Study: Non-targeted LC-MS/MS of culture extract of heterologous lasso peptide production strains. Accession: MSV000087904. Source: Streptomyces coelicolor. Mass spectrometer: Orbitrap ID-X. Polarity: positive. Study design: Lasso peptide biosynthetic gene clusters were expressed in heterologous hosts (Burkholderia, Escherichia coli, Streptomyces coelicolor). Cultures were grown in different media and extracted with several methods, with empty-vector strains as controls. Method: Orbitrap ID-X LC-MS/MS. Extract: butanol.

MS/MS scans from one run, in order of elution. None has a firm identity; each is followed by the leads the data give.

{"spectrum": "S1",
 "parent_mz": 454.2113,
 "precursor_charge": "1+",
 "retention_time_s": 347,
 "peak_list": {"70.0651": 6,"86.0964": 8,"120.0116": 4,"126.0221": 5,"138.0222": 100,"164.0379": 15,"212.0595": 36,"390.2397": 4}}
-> Fragments with one fitting formula: 86.0964 C5H12N+, 70.0651 C4H8N+. No formula scored well. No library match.

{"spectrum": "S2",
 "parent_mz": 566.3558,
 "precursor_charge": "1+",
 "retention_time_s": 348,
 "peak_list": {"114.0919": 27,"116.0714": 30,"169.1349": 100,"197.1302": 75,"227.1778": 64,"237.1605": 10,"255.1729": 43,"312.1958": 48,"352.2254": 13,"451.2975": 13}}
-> Fragments with one fitting formula: 114.0919 C6H12NO+. No formula scored well. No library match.

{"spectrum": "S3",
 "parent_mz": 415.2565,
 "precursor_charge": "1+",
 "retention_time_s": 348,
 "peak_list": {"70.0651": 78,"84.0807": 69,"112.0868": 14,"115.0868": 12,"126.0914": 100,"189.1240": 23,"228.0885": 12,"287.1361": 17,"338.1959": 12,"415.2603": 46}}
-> Fragments with one fitting formula: 126.0914 C7H12NO+, 115.0868 C5H11N2O+, 112.0868 C5H10N3+, 84.0807 C5H10N+, 70.0651 C4H8N+. Possible markers: 84.0807 (lysine or pipecolate immonium), 70.0651 (proline immonium). No formula scored well. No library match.

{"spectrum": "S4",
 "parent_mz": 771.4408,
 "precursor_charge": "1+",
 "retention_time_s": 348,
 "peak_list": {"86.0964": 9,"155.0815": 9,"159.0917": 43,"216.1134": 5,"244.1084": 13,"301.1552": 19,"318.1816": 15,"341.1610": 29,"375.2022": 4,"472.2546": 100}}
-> Fragments with one fitting formula: 159.0917 C10H11N2+, 155.0815 C7H11N2O2+, 86.0964 C5H12N+. Possible markers: 159.0917 (tryptophan immonium). No formula scored well. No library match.

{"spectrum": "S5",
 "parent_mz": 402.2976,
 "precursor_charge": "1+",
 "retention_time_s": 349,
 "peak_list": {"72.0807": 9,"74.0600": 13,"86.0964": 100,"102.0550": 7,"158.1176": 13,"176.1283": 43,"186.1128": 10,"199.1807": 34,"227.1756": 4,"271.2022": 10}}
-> Fragments with one fitting formula: 158.1176 C8H16NO2+, 102.0550 C4H8NO2+, 86.0964 C5H12N+, 74.0600 C3H8NO+, 72.0807 C4H10N+. Possible markers: 86.0964 (leucine or isoleucine immonium). Ranked ion formulas (unconfirmed): C20H40N3O5+ (score 0.31, explains 100%). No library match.

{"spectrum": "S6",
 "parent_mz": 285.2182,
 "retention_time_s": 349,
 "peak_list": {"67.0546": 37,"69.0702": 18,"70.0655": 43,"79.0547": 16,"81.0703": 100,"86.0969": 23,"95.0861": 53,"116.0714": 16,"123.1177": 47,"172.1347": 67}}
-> Fragments with one fitting formula: 95.0861 C7H11+, 86.0969 C5H12N+, 81.0703 C6H9+, 79.0547 C6H7+, 70.0655 C4H8N+, 69.0702 C5H9+, 67.0546 C5H7+. Possible markers: 86.0969 (leucine or isoleucine immonium), 70.0655 (proline immonium). No formula scored well. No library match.

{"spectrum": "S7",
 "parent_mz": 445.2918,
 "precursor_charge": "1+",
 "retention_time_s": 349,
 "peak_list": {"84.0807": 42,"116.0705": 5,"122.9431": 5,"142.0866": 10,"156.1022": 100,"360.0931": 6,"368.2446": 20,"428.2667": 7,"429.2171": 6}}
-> Ion formula probably C22H41N2O7+. Estimated probability 0.63.
Candidates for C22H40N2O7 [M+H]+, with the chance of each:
  Broussonetine J, CC(=O)N1CCCCC1C(O)C(O)CCCCCCC1C(O)C(O)C(CO)N1C(C)=O, p=46%
  not listed, p=54%
Peak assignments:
  m/z 368.2446 C20H34NO5+ (loss of C2H7NO2)
  m/z 156.1022 C8H14NO2+
  m/z 142.0866 C7H12NO2+
  m/z 116.0705 C5H10NO2+
  m/z 84.0807 C5H10N+

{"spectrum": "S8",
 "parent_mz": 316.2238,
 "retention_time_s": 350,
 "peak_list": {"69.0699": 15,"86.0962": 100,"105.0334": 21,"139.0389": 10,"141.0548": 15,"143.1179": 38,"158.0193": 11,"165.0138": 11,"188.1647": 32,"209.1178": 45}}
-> Fragments with one fitting formula: 143.1179 C7H15N2O+, 141.0548 C7H9O3+, 86.0962 C5H12N+, 69.0699 C5H9+. Possible markers: 86.0962 (leucine or isoleucine immonium). Ranked ion formulas (unconfirmed): C15H30N3O4+ (score 0.42, explains 85%). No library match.

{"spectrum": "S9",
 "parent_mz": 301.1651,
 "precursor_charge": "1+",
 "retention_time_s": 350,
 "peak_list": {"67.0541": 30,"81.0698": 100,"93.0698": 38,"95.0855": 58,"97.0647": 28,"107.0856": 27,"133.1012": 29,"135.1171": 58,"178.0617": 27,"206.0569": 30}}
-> Ion formula probably C15H25O6+. Estimated probability 0.83.
Peak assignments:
  m/z 135.1171 C10H15+ (loss of C5H10O6)
  m/z 133.1012 C10H13+ (loss of C5H12O6)
  m/z 107.0856 C8H11+ (loss of C7H14O6)
  m/z 97.0647 C6H9O+
  m/z 95.0855 C7H11+
  m/z 93.0698 C7H9+
  m/z 81.0698 C6H9+
  m/z 67.0541 C5H7+

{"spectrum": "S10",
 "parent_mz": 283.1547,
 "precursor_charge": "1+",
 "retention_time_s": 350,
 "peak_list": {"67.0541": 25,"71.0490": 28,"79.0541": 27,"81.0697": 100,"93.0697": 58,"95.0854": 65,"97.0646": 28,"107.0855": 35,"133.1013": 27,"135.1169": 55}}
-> Ion C15H23O5+, likely [M+H]+ of C15H22O5; structure open. Estimated probability 0.85.
Candidates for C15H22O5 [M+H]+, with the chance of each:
  artemisinin, CC1CCC2C(C)C(=O)OC3OC4(C)CCC1C32OO4, p=37%
  C=C1C(=O)OC(CC(C)=O)C1CC(=O)C(C)CCCO, p=3%
  not listed, p=60%
Peak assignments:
  m/z 135.1169 C10H15+ (loss of C5H8O5)
  m/z 133.1013 C10H13+ (loss of C5H10O5)
  m/z 107.0855 C8H11+ (loss of C7H12O5)
  m/z 97.0646 C6H9O+ (loss of C9H14O4)
  m/z 95.0854 C7H11+ (loss of C8H12O5)
  m/z 93.0697 C7H9+ (loss of C8H14O5)
  m/z 81.0697 C6H9+
  m/z 79.0541 C6H7+
  m/z 71.0490 C4H7O+
  m/z 67.0541 C5H7+

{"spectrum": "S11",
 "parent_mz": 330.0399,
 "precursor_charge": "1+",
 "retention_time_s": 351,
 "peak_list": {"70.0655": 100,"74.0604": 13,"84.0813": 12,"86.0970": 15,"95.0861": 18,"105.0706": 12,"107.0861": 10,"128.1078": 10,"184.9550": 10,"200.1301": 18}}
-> Fragments with one fitting formula: 107.0861 C8H11+, 95.0861 C7H11+, 86.0970 C5H12N+, 84.0813 C5H10N+, 74.0604 C3H8NO+, 70.0655 C4H8N+. Possible markers: 70.0655 (proline immonium). No formula scored well. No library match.

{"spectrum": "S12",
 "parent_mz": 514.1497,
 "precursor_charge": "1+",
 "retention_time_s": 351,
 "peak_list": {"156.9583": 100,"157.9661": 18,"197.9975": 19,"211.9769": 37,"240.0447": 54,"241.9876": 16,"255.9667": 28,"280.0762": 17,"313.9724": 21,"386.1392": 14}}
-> Ranked ion formulas (unconfirmed): C21H28N3O10S+ (score 0.28, explains 100%). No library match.

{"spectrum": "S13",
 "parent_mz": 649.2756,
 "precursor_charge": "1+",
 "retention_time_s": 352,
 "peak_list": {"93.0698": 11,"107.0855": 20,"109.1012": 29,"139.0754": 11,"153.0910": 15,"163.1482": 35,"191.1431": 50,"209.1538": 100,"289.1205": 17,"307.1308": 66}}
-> Fragments with one fitting formula: 163.1482 C12H19+, 109.1012 C8H13+, 107.0855 C8H11+, 93.0698 C7H9+. Ranked ion formulas (unconfirmed): C38H42NaO8+ (score 0.10, explains 100%). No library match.

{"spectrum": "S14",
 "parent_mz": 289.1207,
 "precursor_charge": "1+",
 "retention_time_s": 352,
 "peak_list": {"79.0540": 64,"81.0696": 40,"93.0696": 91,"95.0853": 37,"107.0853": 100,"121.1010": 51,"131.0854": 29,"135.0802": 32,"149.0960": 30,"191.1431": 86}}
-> Precursor loses H3PO4 to 191.1431. Fragments with one fitting formula: 149.0960 C10H13O+, 135.0802 C9H11O+, 131.0854 C10H11+, 121.1010 C9H13+, 107.0853 C8H11+, 95.0853 C7H11+, 93.0696 C7H9+, 81.0696 C6H9+, 79.0540 C6H7+. Ranked ion formulas (unconfirmed): C13H22O5P+ (score 0.47, explains 97%). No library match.

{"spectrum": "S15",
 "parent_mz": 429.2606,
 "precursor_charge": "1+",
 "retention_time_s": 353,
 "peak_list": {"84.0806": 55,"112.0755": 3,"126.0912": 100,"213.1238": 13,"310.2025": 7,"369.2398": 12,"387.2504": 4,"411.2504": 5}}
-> Precursor loses C2H4O2 to 369.2398. Ranked ion formulas (unconfirmed): C21H37N2O7+ (score 0.82, explains 100%). If right, neutral C21H36N2O7, [M+H]+. Assuming C21H37N2O7+: fragments: 411.2504 C21H35N2O6+, 369.2398 C19H33N2O5+, 310.2025 C17H28NO4+, 213.1238 C10H17N2O3+, 126.0912 C7H12NO+, 84.0806 C5H10N+. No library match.

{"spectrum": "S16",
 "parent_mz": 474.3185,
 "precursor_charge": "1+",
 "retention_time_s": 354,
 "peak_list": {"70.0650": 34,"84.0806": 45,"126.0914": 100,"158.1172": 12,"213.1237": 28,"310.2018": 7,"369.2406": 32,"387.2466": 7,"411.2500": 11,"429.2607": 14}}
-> Precursor loses C2H7N to 429.2607. Fragments with one fitting formula: 158.1172 C8H16NO2+, 126.0914 C7H12NO+, 84.0806 C5H10N+, 70.0650 C4H8N+. Possible markers: 84.0806 (lysine or pipecolate immonium), 70.0650 (proline immonium). Ranked ion formulas (unconfirmed): C23H44N3O7+ (score 0.17, explains 83%). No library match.

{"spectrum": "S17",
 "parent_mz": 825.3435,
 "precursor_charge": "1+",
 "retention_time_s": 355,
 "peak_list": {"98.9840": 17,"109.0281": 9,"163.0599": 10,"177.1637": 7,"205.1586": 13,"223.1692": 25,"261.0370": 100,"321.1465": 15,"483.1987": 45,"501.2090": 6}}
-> Fragments with one fitting formula: 109.0281 C6H5O2+. No formula scored well. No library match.

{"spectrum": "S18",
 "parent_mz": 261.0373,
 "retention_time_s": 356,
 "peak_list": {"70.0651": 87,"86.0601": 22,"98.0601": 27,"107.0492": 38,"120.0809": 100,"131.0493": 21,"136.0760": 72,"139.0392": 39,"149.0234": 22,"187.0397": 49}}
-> Fragments with one fitting formula: 139.0392 C7H7O3+, 107.0492 C7H7O+, 98.0601 C5H8NO+, 86.0601 C4H8NO+, 70.0651 C4H8N+. Possible markers: 70.0651 (proline immonium). Ranked ion formulas (unconfirmed): C9H13N2O3S2+ (score 0.10, explains 83%). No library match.

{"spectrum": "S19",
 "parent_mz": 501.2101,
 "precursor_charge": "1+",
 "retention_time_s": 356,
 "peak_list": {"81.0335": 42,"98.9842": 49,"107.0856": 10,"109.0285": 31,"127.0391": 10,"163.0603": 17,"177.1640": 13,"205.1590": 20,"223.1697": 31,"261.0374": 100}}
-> Ranked ion formulas (unconfirmed): C20H38O12P+ (score 0.80, explains 100%); C25H34NaO9+ (score 0.18, explains 100%). If right, neutral C20H37O12P, [M+H]+. Assuming C20H38O12P+: fragments: 261.0374 C6H14O9P+, 223.1697 C14H23O2+, 205.1590 C14H21O+, 177.1640 C13H21+, 163.0603 C6H11O5+, 127.0391 C6H7O3+, 109.0285 C6H5O2+, 107.0856 C8H11+, 98.9842 H4O4P+, 81.0335 C5H5O+. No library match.

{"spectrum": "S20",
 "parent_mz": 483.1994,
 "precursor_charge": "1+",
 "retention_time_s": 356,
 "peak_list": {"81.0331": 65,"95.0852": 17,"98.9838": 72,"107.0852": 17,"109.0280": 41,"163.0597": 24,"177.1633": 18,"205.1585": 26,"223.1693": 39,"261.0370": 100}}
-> Fragments with one fitting formula: 107.0852 C8H11+, 95.0852 C7H11+. Ranked ion formulas (unconfirmed): C20H36O11P+ (score 0.43, explains 100%); C25H32NaO8+ (score 0.13, explains 100%). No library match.

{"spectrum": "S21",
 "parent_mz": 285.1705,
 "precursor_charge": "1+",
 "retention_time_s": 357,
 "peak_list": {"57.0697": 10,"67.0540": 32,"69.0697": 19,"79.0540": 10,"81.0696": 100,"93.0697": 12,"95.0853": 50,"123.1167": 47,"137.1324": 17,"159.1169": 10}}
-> Ion C15H25O5+, likely [M+H]+ of C15H24O5; structure open. Estimated probability 0.77.
Peak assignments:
  m/z 159.1169 C12H15+ (loss of C3H10O5)
  m/z 137.1324 C10H17+ (loss of C5H8O5)
  m/z 123.1167 C9H15+ (loss of C6H10O5)
  m/z 95.0853 C7H11+ (loss of C8H14O5)
  m/z 93.0697 C7H9+ (loss of C8H16O5)
  m/z 81.0696 C6H9+
  m/z 79.0540 C6H7+
  m/z 69.0697 C5H9+
  m/z 67.0540 C5H7+
  m/z 57.0697 C4H9+

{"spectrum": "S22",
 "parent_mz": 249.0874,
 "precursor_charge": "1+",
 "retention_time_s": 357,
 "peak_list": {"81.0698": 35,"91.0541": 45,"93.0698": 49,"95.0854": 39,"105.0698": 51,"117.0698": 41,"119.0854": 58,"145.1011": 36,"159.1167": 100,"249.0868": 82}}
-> Ion C12H13N2O4+, likely [M+H]+ of C12H12N2O4; structure open. A better scan would help confirm this. Estimated probability 0.85.
Candidates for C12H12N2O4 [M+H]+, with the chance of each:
  CCn1cc(C(=O)O)c(=O)c2cc(O)c(C)nc21, p=12%
  Hydroxynalidixic acid, CCn1cc(C(=O)O)c(=O)c2ccc(CO)nc21, p=7%
  not listed, p=81%
Peak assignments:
  m/z 249.0868 precursor
  m/z 145.1011 C11H13+ (loss of CN2O4)
  m/z 119.0854 C9H11+ (loss of C3H2N2O4)
  m/z 117.0698 C9H9+ (loss of C3H4N2O4)
  m/z 105.0698 C8H9+ (loss of C4H4N2O4)
  m/z 93.0698 C7H9+ (loss of C5H4N2O4)
  m/z 91.0541 C7H7+ (loss of C5H6N2O4)
  m/z 81.0698 C6H9+ (loss of C6H4N2O4)

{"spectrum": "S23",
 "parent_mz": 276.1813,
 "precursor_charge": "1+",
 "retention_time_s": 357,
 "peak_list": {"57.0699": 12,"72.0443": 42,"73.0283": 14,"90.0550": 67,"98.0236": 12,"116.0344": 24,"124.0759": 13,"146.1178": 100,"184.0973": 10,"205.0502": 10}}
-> Tentatively CCCCOC(=O)CCNC(=O)C(O)C(C)(C)CO (C13H25NO5, [M+H]+). Estimated probability 0.63.
Candidates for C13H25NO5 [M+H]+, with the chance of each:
  CCCCOC(=O)CCNC(=O)C(O)C(C)(C)CO, p=63%
  CC(C)COC(=O)CCNC(=O)C(O)C(C)(C)CO, p=18%
  CC(C)(C)OC(=O)CCNC(=O)C(O)C(C)(C)CO, p=4%
  not listed, p=15%
Peak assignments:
  m/z 146.1178 C7H16NO2+ (loss of C6H10O3)
  m/z 124.0759 C7H10NO+ (loss of C6H16O4)
  m/z 116.0344 C4H6NO3+ (loss of C9H20O2)
  m/z 98.0236 C4H4NO2+ (loss of C9H22O3)
  m/z 90.0550 C3H8NO2+ (loss of C10H18O3)
  m/z 73.0283 C3H5O2+
  m/z 72.0443 C3H6NO+
  m/z 57.0699 C4H9+

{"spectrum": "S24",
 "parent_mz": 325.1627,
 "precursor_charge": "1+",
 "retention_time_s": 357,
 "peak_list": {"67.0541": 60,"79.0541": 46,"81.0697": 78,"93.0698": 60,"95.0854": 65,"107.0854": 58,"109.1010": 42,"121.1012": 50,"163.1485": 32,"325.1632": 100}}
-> Ion formula probably C15H26NaO6+. Estimated probability 0.60.
Peak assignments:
  m/z 325.1632 precursor
  m/z 163.1485 C12H19+ (loss of C3H7NaO6)
  m/z 121.1012 C9H13+
  m/z 109.1010 C8H13+
  m/z 107.0854 C8H11+
  m/z 95.0854 C7H11+
  m/z 93.0698 C7H9+
  m/z 81.0697 C6H9+
  m/z 79.0541 C6H7+
  m/z 67.0541 C5H7+

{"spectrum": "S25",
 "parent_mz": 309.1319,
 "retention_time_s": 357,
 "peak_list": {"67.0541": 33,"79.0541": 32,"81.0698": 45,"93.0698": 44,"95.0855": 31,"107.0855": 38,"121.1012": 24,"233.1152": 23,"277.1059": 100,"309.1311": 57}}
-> Ion formula probably C14H22NaO6+. Estimated probability 0.60.
Peak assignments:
  m/z 309.1311 precursor
  m/z 233.1152 C12H18NaO3+ (loss of C2H4O3)
  m/z 121.1012 C9H13+ (loss of C5H9NaO6)
  m/z 107.0855 C8H11+
  m/z 95.0855 C7H11+
  m/z 93.0698 C7H9+
  m/z 81.0698 C6H9+
  m/z 79.0541 C6H7+
  m/z 67.0541 C5H7+

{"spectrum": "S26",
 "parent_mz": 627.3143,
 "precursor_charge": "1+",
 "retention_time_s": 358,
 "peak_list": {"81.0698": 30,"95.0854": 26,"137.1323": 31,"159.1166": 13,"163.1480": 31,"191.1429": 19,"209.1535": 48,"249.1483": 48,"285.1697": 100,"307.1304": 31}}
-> Fragments with one fitting formula: 163.1480 C12H19+, 159.1166 C12H15+, 137.1323 C10H17+, 95.0854 C7H11+, 81.0698 C6H9+. Ranked ion formulas (unconfirmed): C33H48NaO10+ (score 0.26, explains 100%). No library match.

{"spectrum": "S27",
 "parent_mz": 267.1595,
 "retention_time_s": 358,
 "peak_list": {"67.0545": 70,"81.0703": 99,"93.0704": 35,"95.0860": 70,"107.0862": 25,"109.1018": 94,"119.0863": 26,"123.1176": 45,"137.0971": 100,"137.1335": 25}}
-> Ion C15H23O4+, likely [M+H]+ of C15H22O4; structure open. Estimated probability 0.84.
Peak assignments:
  m/z 123.1176 C9H15+ (loss of C6H8O4)
  m/z 119.0863 C9H11+ (loss of C6H12O4)
  m/z 109.1018 C8H13+ (loss of C7H10O4)
  m/z 107.0862 C8H11+ (loss of C7H12O4)
  m/z 95.0860 C7H11+ (loss of C8H12O4)
  m/z 93.0704 C7H9+ (loss of C8H14O4)
  m/z 81.0703 C6H9+ (loss of C9H14O4)
  m/z 67.0545 C5H7+

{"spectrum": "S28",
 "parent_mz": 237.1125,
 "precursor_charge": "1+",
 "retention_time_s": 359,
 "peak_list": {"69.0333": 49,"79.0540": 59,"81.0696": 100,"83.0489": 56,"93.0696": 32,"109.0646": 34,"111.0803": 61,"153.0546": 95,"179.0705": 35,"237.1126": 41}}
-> Fragments with one fitting formula: 153.0546 C8H9O3+, 111.0803 C7H11O+, 109.0646 C7H9O+, 93.0696 C7H9+, 83.0489 C5H7O+, 81.0696 C6H9+, 79.0540 C6H7+, 69.0333 C4H5O+. No formula scored well. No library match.

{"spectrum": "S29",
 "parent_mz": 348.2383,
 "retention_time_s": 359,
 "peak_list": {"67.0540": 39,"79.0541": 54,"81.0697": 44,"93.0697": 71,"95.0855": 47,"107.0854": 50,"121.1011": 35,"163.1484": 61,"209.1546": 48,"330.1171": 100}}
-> Fragments with one fitting formula: 121.1011 C9H13+, 107.0854 C8H11+, 95.0855 C7H11+, 93.0697 C7H9+, 81.0697 C6H9+, 79.0541 C6H7+, 67.0540 C5H7+. No formula scored well. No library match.

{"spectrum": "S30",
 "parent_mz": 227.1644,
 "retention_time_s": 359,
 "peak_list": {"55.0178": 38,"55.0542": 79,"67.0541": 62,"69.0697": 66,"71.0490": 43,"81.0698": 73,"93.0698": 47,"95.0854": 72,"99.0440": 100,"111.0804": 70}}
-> Fragments with one fitting formula: 111.0804 C7H11O+, 99.0440 C5H7O2+, 95.0854 C7H11+, 93.0698 C7H9+, 81.0698 C6H9+, 71.0490 C4H7O+, 69.0697 C5H9+, 67.0541 C5H7+, 55.0542 C4H7+, 55.0178 C3H3O+. No formula scored well. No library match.
